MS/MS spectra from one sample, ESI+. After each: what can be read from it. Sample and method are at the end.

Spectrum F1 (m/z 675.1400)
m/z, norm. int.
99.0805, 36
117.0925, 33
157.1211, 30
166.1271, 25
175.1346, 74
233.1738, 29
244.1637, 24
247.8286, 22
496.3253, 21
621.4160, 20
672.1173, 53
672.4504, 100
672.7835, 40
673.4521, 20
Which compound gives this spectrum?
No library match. No confident formula. Low-mass fragments fit 99.0805 C6H11O+. RT = 9.4 min

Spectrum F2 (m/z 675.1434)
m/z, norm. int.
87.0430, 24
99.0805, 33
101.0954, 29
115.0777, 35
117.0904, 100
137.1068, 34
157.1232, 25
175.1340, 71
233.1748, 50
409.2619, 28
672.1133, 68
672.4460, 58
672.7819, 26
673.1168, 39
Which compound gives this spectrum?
Ion formula probably C36H28NaO12+. A better scan would help confirm this. Much of the strong signal is not assigned to this ion. RT = 9.4 min

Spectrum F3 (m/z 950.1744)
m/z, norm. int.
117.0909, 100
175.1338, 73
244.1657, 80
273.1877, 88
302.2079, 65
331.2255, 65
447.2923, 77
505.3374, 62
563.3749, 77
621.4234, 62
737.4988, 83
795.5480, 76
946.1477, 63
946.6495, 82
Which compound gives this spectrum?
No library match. No confident formula. Low-mass fragments fit 117.0909 C6H13O2+. RT = 9.4 min

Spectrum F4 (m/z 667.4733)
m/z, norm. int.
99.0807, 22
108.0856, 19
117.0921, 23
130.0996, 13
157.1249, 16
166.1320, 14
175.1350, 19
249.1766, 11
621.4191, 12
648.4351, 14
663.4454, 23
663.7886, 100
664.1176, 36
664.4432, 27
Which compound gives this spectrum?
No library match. No confident formula. Low-mass fragments fit 99.0807 C6H11O+. RT = 9.4 min

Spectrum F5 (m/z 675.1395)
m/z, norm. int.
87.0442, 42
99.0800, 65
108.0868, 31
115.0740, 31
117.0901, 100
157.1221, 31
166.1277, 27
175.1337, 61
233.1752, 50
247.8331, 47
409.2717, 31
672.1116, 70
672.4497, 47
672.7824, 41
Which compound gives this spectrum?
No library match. No confident formula. Low-mass fragments fit 157.1221 C9H17O2+, 87.0442 C4H7O2+. RT = 9.4 min

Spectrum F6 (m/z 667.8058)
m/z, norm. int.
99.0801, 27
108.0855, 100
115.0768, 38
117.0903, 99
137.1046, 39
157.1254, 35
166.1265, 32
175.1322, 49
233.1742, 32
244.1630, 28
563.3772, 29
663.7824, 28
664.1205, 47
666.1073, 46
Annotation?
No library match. No confident formula. Low-mass fragments fit 99.0801 C6H11O+. RT = 9.4 min

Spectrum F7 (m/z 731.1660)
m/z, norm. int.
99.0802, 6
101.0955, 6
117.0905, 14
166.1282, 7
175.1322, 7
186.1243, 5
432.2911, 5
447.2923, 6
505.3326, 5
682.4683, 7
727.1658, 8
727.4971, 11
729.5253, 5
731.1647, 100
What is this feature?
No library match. No confident formula. Low-mass fragments fit 99.0802 C6H11O+. RT = 9.4 min

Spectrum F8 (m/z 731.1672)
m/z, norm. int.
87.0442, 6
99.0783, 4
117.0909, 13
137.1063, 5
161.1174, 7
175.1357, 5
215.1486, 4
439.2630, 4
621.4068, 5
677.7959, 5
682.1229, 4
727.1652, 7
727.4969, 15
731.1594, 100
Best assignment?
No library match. No confident formula. Low-mass fragments fit 161.1174 C8H17O3+, 137.1063 C8H13N2+, 117.0909 C6H13O2+, 87.0442 C4H7O2+. RT = 9.4 min

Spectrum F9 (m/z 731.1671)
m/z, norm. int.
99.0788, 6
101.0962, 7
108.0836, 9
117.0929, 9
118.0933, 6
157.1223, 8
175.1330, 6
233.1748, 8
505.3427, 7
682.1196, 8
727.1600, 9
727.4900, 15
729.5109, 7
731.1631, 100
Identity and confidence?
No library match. No confident formula. Low-mass fragments fit 157.1223 C9H17O2+, 101.0962 C6H13O+. RT = 9.5 min

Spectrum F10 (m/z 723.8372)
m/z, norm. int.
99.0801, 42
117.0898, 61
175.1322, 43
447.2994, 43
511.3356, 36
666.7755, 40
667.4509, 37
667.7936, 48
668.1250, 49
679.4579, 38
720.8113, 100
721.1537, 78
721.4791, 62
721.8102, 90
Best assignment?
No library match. No confident formula. Low-mass fragments fit 99.0801 C6H11O+. RT = 9.5 min

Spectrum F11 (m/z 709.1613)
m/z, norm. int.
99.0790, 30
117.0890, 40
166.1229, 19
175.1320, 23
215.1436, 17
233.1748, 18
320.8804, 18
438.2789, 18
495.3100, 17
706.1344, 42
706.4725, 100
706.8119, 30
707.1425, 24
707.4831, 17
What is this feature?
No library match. No confident formula. Low-mass fragments fit 166.1229 C10H16NO+. RT = 9.5 min

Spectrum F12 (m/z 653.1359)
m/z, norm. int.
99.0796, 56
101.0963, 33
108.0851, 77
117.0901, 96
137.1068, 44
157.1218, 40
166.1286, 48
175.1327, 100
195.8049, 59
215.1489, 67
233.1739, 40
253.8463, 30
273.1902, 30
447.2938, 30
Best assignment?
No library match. No confident formula. Low-mass fragments fit 137.1068 C8H13N2+, 101.0963 C6H13O+. RT = 9.5 min

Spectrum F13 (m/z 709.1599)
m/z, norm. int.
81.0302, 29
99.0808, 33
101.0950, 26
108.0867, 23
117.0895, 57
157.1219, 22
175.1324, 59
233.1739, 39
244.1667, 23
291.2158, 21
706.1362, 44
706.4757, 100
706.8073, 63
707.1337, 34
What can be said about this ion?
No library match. No confident formula. Low-mass fragments fit 157.1219 C9H17O2+, 99.0808 C6H11O+. RT = 9.5 min

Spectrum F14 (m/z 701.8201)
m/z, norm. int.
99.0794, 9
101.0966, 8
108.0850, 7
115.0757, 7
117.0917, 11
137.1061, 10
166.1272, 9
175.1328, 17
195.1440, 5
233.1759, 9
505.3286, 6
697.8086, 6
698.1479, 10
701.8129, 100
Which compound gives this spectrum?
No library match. No confident formula. Low-mass fragments fit 115.0757 C6H11O2+, 101.0966 C6H13O+. RT = 9.6 min

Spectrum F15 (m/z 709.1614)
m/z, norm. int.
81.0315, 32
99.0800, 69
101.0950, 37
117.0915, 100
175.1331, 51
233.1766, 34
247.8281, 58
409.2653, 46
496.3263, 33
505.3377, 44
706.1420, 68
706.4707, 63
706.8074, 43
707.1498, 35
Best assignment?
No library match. No confident formula. Low-mass fragments fit 117.0915 C6H13O2+. RT = 9.6 min

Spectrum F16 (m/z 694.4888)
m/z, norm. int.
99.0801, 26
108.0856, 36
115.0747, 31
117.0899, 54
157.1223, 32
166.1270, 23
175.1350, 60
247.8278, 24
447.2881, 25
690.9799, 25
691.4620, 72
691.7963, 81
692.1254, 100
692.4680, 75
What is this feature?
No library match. No confident formula. Low-mass fragments fit 157.1223 C9H17O2+, 99.0801 C6H11O+. RT = 9.6 min

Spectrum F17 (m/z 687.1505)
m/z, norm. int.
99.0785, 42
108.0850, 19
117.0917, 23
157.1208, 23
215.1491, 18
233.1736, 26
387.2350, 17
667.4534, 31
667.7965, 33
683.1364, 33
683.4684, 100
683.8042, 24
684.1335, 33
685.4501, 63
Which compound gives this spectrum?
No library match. No confident formula. RT = 9.6 min

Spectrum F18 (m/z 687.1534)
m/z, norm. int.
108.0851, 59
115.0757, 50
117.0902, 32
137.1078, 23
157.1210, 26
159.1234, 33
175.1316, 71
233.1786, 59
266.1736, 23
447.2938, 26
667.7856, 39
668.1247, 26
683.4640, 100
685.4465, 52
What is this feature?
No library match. No confident formula. Low-mass fragments fit 159.1234 C6H15N4O+, 137.1078 C8H13N2+, 115.0757 C6H11O2+. RT = 9.6 min

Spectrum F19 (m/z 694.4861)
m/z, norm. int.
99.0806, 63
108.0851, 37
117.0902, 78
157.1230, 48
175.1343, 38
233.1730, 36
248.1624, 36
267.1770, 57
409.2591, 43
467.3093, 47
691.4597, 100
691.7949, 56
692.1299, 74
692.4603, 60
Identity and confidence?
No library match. No confident formula. Low-mass fragments fit 99.0806 C6H11O+. RT = 9.6 min

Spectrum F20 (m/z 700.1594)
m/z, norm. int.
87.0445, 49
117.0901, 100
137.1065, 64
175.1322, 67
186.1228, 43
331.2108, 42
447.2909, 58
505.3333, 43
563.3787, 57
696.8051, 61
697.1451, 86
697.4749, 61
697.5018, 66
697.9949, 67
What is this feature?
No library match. No confident formula. Low-mass fragments fit 137.1065 C8H13N2+, 87.0445 C4H7O2+. RT = 9.6 min

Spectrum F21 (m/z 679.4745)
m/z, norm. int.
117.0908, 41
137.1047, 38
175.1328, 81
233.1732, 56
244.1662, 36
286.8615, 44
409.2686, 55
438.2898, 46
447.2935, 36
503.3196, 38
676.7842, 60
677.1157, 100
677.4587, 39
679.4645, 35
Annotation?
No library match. No confident formula. Low-mass fragments fit 117.0908 C6H13O2+. RT = 9.7 min

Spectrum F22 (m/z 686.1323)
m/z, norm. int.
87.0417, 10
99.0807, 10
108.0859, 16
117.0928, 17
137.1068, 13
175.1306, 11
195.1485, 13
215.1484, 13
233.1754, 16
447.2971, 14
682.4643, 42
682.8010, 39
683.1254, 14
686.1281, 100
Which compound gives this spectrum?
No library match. No confident formula. Low-mass fragments fit 137.1068 C8H13N2+, 99.0807 C6H11O+. RT = 9.7 min

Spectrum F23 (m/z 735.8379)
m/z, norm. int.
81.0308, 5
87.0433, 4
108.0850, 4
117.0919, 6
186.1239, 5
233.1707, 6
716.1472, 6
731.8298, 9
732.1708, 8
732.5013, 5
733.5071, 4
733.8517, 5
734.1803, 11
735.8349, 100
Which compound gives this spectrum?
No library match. No confident formula. Low-mass fragments fit 87.0433 C4H7O2+. RT = 9.7 min

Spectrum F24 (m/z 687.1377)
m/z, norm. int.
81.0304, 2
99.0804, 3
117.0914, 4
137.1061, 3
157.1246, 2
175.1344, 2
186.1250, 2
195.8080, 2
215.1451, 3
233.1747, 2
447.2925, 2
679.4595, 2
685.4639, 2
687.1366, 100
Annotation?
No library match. No confident formula. Low-mass fragments fit 117.0914 C6H13O2+, 99.0804 C6H11O+. RT = 9.7 min

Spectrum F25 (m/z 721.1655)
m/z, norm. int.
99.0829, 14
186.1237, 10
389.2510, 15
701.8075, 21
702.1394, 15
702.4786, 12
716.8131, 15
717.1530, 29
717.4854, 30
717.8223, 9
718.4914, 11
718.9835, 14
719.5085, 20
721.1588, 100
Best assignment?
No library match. No confident formula. RT = 9.8 min

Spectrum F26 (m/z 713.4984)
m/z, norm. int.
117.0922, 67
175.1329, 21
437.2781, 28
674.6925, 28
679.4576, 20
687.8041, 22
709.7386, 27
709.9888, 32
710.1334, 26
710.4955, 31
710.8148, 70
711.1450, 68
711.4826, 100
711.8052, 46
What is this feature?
Ion formula probably C43H69O8+. Much of the strong signal is not assigned to this ion. RT = 9.8 min

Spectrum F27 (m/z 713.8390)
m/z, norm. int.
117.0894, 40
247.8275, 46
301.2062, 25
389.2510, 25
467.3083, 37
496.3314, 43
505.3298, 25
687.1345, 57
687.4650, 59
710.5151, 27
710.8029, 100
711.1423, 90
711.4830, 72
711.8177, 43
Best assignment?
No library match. No confident formula. RT = 9.8 min

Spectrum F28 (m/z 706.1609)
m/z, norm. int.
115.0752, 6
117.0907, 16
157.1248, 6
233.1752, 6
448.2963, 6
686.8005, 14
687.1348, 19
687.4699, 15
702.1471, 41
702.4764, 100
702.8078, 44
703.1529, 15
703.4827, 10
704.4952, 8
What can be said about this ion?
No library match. No confident formula. Low-mass fragments fit 117.0907 C6H13O2+, 115.0752 C6H11O2+. RT = 9.8 min

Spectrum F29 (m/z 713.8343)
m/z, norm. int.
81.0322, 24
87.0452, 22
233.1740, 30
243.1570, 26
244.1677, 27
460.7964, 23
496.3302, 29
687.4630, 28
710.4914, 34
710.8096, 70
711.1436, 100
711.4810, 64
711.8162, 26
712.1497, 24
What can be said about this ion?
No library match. No confident formula. RT = 9.8 min
